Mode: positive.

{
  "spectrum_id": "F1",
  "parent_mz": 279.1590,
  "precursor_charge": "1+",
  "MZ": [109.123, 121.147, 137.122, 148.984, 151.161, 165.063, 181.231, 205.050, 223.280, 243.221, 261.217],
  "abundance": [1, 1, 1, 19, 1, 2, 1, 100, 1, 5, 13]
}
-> Ion formula probably C16H23O4+. A better scan would help confirm this. Some main peaks are unassigned, so the spectrum may be mixed. tR 4.9 min.

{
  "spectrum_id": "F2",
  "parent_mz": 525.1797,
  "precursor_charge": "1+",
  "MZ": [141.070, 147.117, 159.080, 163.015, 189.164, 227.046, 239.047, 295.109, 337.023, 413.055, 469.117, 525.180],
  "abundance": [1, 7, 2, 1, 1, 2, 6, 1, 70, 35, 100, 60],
  "assignment": ["", "C11H15+", "", "", "", "", "C11H12O4P+", "", "C11H15O8P2+", "C17H19O8P2+", "C21H27O8P2+ (C4H8 lost)", "C25H35O8P2+ (precursor)"]
}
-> Ion formula probably C25H35O8P2+. Estimated probability 0.67. tR 5.3 min.
Possible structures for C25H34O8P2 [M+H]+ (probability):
  CC(C)(C)c1ccc(OP2(=O)OCC3(COP(=O)(Oc4ccccc4)OC3)CO2)c(C(C)(C)C)c1 (in silico) 13%
  none of these 87%

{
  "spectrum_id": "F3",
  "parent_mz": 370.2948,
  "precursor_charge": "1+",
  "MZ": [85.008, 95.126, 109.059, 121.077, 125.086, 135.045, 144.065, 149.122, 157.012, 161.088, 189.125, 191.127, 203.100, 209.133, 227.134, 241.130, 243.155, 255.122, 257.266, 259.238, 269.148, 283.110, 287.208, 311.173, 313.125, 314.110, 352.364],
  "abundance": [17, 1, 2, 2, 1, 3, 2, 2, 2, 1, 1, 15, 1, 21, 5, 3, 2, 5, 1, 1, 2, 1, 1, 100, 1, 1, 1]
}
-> Ion formula probably C21H40NO4+. A better scan would help confirm this. Some main peaks are unassigned, so the spectrum may be mixed. tR 5.1 min.

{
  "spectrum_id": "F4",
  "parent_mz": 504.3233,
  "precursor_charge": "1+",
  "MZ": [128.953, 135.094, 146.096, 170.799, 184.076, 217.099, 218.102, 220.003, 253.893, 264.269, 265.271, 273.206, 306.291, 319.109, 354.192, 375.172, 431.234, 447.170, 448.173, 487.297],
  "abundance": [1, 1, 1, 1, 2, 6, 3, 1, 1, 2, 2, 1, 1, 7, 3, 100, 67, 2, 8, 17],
  "assignment": ["", "", "", "", "", "C10H18O3P+", "", "", "", "", "", "", "", "C17H20O4P+", "", "C21H28O4P+", "C25H36O4P+ (C4H11N lost)", "", "", "C29H44O4P+ (NH3 lost)"]
}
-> Ion formula probably C29H47NO4P+. Estimated probability 0.59. tR 5.6 min.
Possible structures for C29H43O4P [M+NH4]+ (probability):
  CC(C)(C)c1cc2c(c(C(C)(C)C)c1)OP(=O)(O)Oc1c(cc(C(C)(C)C)cc1C(C)(C)C)C2 47%
  none of these 53%

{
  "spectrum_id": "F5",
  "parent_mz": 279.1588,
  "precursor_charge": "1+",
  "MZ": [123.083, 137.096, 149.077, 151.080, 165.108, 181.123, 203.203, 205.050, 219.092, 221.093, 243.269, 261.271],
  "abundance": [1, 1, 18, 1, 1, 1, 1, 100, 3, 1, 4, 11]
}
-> The ion is C16H23O4+. A better scan would help confirm this. Some main peaks are unassigned, so the spectrum may be mixed. tR 5.3 min.

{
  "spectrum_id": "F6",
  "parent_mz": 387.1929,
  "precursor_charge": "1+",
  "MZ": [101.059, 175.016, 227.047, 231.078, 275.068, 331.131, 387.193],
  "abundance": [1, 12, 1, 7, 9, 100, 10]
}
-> Losses from the precursor: C4H8 to 331.131. Formula candidates: C19H32O6P+ (score 0.22, explains 100%). tR 4.5 min.

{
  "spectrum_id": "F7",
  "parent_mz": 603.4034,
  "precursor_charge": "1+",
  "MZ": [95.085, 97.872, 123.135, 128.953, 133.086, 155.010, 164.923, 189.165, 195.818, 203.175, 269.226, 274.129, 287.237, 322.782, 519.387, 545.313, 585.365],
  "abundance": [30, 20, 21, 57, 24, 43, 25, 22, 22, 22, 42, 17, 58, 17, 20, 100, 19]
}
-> Fragments with one fitting formula: 133.086 C6H13O3+, 95.085 C7H11+. Commonly read as 133.086 (polyethylene glycol unit), though other structures fit. tR 5.0 min.

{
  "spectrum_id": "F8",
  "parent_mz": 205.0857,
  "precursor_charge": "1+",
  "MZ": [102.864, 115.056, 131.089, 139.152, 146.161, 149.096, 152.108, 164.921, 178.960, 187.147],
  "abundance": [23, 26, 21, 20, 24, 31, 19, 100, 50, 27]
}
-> Ion formula probably C12H13O3+. A better scan would help confirm this. tR 5.5 min.

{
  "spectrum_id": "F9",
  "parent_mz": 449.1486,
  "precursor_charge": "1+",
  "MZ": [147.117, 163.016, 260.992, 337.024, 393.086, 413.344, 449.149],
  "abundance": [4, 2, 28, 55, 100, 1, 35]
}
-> Losses from the precursor: C4H8 to 393.086. Formula candidates: C19H31O8P2+ (score 0.29, explains 96%); C24H27NaO5P+ (score 0.08, explains 96%). tR 5.1 min.

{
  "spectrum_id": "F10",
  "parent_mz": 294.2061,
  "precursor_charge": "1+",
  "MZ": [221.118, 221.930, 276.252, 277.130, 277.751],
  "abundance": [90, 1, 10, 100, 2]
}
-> The ion is C17H28NO3+. A better scan would help confirm this. Some main peaks are unassigned, so the spectrum may be mixed. tR 5.3 min.

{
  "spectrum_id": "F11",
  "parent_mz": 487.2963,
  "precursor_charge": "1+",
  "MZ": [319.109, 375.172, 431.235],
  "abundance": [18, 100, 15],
  "assignment": ["C17H20O4P+", "C21H28O4P+", "C25H36O4P+ (C4H8 lost)"]
}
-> [M+H]+ of C29H43O4P; best candidate, uncertain: CC(C)(C)c1cc2c(c(C(C)(C)C)c1)OP(=O)(O)Oc1c(cc(C(C)(C)C)cc1C(C)(C)C)C2. Estimated probability 0.53. tR 5.7 min.
Possible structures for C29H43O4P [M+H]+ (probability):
  CC(C)(C)c1cc2c(c(C(C)(C)C)c1)OP(=O)(O)Oc1c(cc(C(C)(C)C)cc1C(C)(C)C)C2 53%
  CC(C)(C)c1ccc2c(C(C)(C)C)c1Cc1c(C(C)(C)C)ccc(c1C(C)(C)C)OP(=O)(O)O2 4%
  COP1(=O)Oc2c(cc(C(C)(C)C)cc2C(C)(C)C)-c2cc(C(C)(C)C)cc(C(C)(C)C)c2O1 4%
  CC(C)(C)c1cc2c(c(C(C)(C)C)c1)Cc1c(cc(C(C)(C)C)cc1C(C)(C)C)OP(=O)(O)O2 4%
  none of these 35%

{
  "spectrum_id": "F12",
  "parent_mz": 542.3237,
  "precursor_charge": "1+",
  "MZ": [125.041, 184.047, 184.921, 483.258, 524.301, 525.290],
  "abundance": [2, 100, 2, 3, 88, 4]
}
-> Ion formula probably C28H49NO7P+. A better scan would help confirm this. tR 5.9 min.

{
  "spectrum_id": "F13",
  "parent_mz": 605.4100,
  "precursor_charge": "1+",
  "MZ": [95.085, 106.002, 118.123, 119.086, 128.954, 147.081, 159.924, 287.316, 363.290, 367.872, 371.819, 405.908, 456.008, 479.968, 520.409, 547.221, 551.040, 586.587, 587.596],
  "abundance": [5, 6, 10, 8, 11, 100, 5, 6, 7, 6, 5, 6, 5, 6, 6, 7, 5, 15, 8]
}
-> Fragments with one fitting formula: 119.086 C9H11+, 118.123 C6H16NO+, 95.085 C7H11+. tR 5.9 min.

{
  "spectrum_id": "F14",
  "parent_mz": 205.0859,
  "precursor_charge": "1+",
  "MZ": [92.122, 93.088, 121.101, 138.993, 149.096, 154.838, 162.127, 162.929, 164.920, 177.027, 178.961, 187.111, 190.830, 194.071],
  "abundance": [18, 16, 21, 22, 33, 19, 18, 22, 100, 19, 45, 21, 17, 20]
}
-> Likely inorganic or metal-containing ion. A better scan would help confirm this. Estimated probability 0.78. tR 4.9 min.

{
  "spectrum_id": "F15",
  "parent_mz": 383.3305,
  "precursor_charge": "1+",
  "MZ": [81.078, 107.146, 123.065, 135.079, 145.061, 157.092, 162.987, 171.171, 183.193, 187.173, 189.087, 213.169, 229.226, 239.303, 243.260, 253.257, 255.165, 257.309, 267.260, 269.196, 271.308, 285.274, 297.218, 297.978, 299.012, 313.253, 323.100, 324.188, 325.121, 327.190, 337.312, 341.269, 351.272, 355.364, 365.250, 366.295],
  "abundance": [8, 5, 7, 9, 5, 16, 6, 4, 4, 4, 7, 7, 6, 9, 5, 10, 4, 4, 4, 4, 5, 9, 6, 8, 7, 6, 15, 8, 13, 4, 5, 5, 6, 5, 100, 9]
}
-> Ion formula probably C27H43O+. A better scan would help confirm this. Some main peaks are unassigned, so the spectrum may be mixed. tR 5.7 min.

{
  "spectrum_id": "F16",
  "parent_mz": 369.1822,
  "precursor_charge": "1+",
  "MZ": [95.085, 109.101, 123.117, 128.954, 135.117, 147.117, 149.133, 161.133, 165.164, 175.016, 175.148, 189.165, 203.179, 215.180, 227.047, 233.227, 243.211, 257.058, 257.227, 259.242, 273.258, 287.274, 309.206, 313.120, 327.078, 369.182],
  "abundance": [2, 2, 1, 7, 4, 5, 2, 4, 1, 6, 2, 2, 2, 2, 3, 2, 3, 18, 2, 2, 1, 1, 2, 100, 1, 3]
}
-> Losses from the precursor: C4H8 to 313.120. Formula candidates: C19H30O5P+ (score 0.56, explains 85%). The first would be C19H29O5P as [M+H]+. Assuming C19H30O5P+: fragments: 313.120 C15H22O5P+, 257.058 C11H14O5P+, 175.016 C6H8O4P+, 161.133 C12H17+, 147.117 C11H15+. tR 4.9 min.

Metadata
Source: Homo sapiens
MS platform: LTQ Velos ETD
Study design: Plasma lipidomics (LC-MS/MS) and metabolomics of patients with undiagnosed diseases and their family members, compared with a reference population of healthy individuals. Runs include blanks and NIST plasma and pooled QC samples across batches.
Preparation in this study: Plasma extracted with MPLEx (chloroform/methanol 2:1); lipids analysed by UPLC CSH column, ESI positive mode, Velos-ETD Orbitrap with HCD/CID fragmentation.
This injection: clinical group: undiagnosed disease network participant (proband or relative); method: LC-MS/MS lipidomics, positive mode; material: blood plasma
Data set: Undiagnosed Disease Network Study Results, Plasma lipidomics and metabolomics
